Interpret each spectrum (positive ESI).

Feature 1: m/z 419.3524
125.0628,6 / 141.0559,8 C7H9O3+ / 142.0568,8 / 153.0561,100 C8H9O3+ / 209.1193,6 C12H17O3+ / 349.1900,5 / 367.2221,5 / 399.7795,9 / 417.2733,4 / 417.3338,4 / 419.3492,96 C27H47O3+ (precursor)
Result: Likely formula C27H46O3 ([M+H]+, ion C27H47O3+). It comes off at 12.5 min.
Chance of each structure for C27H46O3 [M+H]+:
CCCCCCCCCCCCCCCCCCCCC1=CC(=O)C=C(OC)C1=O (in silico) (0.08)
COc1c(O)cc(O)cc1CCC(C)CCCC(C)CCCC(C)CCC=C(C)C (0.04)
none of these (0.88)

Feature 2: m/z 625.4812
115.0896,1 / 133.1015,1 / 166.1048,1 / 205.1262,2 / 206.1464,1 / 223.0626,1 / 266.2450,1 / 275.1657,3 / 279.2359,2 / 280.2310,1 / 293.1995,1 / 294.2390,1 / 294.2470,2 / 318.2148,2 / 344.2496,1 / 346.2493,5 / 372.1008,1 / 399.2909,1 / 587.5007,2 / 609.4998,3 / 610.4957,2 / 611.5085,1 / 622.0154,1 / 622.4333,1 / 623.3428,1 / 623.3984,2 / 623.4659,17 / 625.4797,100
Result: Composition C38H66NaO5+; not identified further. This ion alone may not settle the call. It comes off at 12.6 min.

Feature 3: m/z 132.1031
86.0959,91 C5H12N+ (loss of CH2O2) / 87.0962,3 / 89.0014,2 / 90.9745,2 / 97.9983,3 / 109.0177,4 / 116.9742,2 / 132.1040,100 C6H14NO2+ (precursor)
Result: Tentatively Leucine, CC(C)CC(N)C(=O)O or a related isomer (C6H13NO2, [M+H]+). Likely class: Carboxylic acids and derivatives. It comes off at 12.6 min.
Chance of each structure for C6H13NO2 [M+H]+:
Leucine, CC(C)CC(N)C(=O)O (0.65)
Isoleucine, CCC(C)C(N)C(=O)O (0.05)
none of these (0.30)

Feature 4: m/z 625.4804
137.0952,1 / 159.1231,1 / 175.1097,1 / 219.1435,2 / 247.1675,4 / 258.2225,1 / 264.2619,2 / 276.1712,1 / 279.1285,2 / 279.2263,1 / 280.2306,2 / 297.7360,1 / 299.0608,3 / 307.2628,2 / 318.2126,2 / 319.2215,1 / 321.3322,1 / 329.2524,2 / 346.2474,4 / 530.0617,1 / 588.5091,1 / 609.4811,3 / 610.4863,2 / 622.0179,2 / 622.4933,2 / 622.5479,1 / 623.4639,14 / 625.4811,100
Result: Ion formula probably C38H66NaO5+. This ion alone may not settle the call. It comes off at 12.6 min.

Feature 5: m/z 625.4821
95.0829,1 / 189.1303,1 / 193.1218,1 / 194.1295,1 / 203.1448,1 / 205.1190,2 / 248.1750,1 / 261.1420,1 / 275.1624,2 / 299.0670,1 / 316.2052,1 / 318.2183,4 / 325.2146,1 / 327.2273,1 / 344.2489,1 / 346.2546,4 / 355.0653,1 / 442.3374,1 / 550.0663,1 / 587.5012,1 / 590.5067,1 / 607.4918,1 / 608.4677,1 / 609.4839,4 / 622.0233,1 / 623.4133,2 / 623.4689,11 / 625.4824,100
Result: Composition C38H66NaO5+; not identified further. This ion alone may not settle the call. It comes off at 12.6 min.

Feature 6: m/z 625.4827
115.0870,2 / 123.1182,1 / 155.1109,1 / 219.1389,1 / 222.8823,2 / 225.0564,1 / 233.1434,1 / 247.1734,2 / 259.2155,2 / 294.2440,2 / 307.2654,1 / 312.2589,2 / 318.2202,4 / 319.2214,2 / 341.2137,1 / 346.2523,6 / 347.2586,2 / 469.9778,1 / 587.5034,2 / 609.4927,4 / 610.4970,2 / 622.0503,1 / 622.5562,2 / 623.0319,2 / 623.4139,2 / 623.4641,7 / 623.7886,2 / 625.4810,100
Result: Ion formula probably C38H66NaO5+. This ion alone may not settle the call. It comes off at 12.6 min.

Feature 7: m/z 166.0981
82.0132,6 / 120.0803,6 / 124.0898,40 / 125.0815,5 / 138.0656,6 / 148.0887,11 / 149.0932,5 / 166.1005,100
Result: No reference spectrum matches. Tentative formulas, best first: C8H12N3O+ (68% of fragment height). Top candidate: [M+H]+ of C8H11N3O. If C8H12N3O+: assigned ions: 148.0887 C8H10N3+, 138.0656 C6H8N3O+. Neutral losses: C2H4 to 138.0656. It comes off at 12.7 min.

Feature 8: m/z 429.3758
119.0861,2 C9H11+ / 137.0997,2 / 149.0979,7 C10H13O+ / 151.1495,3 C11H19+ / 161.0939,2 / 163.1159,14 / 165.0594,2 / 165.0931,36 C10H13O2+ / 166.0933,6 / 172.0933,2 / 174.1022,2 / 175.1098,2 / 177.0901,7 C11H13O2+ / 177.1211,2 / 179.1091,4 C11H15O2+ / 191.1103,6 / 219.1371,2 C14H19O2+ / 221.1470,2 / 233.1511,3 / 276.7496,2 / 303.2312,2 C20H31O2+ / 304.2552,2 / 331.2580,2 / 401.3370,2 / 411.3587,3 / 427.3094,5 / 427.3569,2 / 429.3740,100 C29H49O2+ (precursor)
Result: Composition C29H49O2+; not identified further. This scan alone may not settle the call. It comes off at 12.7 min.

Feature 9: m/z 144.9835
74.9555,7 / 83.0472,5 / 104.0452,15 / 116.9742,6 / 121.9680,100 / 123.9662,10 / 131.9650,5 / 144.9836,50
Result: Ion formula probably C5H2N2NaS+. This scan alone may not settle the call. Much of the strong signal is not assigned to this ion. It comes off at 12.7 min.

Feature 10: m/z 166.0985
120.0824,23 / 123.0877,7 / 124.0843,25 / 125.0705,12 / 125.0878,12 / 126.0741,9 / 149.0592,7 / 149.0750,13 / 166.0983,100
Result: Composition C8H12N3O+; not identified further. This scan alone may not settle the call. It comes off at 12.7 min.

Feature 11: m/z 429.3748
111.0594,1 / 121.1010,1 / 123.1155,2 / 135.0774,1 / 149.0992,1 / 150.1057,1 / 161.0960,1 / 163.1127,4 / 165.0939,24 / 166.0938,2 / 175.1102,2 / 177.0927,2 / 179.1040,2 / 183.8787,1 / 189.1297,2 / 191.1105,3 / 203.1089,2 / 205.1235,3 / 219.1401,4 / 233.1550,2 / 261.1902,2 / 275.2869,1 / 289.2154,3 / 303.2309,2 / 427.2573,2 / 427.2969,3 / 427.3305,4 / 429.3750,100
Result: Composition C29H49O2+; not identified further. It comes off at 12.7 min.

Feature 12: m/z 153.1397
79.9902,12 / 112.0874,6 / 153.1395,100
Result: Ion formula probably C9H17N2+. This scan alone may not settle the call. It comes off at 12.8 min.

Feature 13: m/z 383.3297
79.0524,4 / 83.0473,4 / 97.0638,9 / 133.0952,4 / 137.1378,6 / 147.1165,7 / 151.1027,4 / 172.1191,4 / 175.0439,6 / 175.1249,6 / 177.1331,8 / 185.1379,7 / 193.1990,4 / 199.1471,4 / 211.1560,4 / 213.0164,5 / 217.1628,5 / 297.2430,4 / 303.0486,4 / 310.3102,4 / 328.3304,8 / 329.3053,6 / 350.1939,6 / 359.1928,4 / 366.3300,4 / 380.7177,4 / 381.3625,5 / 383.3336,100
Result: Ion formula probably C27H43O+. This scan alone may not settle the call. It comes off at 12.8 min.

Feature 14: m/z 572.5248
139.1149,2 / 145.0995,3 / 164.9197,6 / 252.2683,5 C17H34N+ / 254.2495,3 C16H32NO+ / 264.2725,9 C18H34N+ / 265.2713,4 / 266.2637,2 / 270.0825,3 / 270.2758,3 / 272.2549,3 / 282.2804,29 C18H36NO+ / 300.2876,11 C18H38NO2+ / 301.2961,5 / 303.2255,2 / 318.3029,9 C18H40NO3+ / 344.2799,3 C19H38NO4+ / 373.3206,2 / 536.5005,9 C34H66NO3+ (loss of 2 H2O) / 537.5232,3 / 554.5177,33 C34H68NO4+ (loss of H2O) / 555.5200,9 / 556.5256,4 / 569.4195,13 / 569.5029,4 / 570.4208,5 / 570.5233,3 / 572.5236,100 C34H70NO5+ (precursor)
Result: Probably Cer 34:0;O4, C34H69NO5, as [M+H]+. It comes off at 12.8 min.

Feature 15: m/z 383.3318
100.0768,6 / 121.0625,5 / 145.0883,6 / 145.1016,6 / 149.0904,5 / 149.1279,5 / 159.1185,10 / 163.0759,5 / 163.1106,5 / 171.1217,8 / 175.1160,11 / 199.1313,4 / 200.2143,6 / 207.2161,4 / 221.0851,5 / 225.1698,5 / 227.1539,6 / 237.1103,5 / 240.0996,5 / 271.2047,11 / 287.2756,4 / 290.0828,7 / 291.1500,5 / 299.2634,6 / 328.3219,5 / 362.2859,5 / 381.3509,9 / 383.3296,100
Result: Ion formula probably C27H43O+. It comes off at 12.8 min.

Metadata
Organism or sample type: Mus musculus
Acquired on: maXis
Method: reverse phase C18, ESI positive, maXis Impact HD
Antibiotics: none
Strain: C57Bl/6
Treatment: high-fat diet
Time: 6 months
Health: NASH, obese, no b or t cells
Extract: ethanol-water (9:1)
Material: feces
Project: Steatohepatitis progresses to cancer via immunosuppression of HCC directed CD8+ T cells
Keywords: Steatohepatitis, cancer, immunosuppression, NASH, NAFLD, HCC
MassIVE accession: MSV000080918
